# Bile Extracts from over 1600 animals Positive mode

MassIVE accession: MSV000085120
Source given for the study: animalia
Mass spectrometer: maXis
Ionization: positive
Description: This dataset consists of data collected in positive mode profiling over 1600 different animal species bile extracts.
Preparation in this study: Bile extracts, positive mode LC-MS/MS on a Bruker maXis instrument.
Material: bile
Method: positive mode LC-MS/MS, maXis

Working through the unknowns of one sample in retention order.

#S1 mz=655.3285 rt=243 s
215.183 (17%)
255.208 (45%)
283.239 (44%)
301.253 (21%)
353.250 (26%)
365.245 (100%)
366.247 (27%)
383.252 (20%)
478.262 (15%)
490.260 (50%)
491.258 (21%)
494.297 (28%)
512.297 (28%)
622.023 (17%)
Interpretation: Best ion formula, uncertain: C38H47N4O4S+. Another ion of the same compound would help confirm this. Estimated probability 0.67.
Annotated peaks: 494.297 C29H40N3O4+; 383.252 C24H35N2S+; 215.183 C13H27S+

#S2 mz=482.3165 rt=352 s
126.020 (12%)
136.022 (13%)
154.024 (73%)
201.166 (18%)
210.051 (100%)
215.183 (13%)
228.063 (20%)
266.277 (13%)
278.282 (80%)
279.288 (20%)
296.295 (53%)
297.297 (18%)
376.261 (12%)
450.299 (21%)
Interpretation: Unknown.

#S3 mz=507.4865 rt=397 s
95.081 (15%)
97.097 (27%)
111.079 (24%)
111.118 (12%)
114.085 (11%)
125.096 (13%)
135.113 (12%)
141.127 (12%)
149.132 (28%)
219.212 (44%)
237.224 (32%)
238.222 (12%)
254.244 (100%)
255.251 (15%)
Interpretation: Best ion formula, uncertain: C32H63N2O2+. A better scan would help confirm this. Estimated probability 0.89.
Annotated peaks: 254.244 C16H32NO+; 219.212 C16H27+; 149.132 C11H17+; 141.127 C9H17O+; 135.113 C5H15N2O2+; 125.096 C8H13O+; 111.118 C8H15+; 111.079 C7H11O+

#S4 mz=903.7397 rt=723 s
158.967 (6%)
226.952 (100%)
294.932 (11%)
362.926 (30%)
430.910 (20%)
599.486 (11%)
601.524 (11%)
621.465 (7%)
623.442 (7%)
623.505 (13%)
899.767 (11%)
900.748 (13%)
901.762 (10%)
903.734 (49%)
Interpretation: Best ion formula, uncertain: C57H100NaO6+. Another ion of the same compound would help confirm this. Much of the strong signal is not assigned to this ion.
